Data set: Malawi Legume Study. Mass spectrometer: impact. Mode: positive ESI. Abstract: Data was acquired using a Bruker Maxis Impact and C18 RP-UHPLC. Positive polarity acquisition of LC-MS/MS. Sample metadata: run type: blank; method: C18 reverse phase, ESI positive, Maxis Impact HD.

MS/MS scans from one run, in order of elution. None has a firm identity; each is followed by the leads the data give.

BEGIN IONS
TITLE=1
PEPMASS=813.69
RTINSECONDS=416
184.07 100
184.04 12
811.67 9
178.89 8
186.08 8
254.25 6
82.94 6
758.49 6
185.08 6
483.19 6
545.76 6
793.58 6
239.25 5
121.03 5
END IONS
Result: A weak lead: SM 42:2;O2, C47H93N2O6P, [M+H]+. A better scan would help confirm this.

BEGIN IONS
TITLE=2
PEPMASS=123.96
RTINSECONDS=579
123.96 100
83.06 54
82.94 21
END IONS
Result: Likely inorganic or metal-containing ion. A better scan would help confirm this.

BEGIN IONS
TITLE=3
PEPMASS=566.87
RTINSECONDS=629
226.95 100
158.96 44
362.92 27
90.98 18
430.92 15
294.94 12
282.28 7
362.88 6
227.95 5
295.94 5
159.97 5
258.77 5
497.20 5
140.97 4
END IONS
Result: Likely inorganic or metal-containing ion. A better scan would help confirm this.
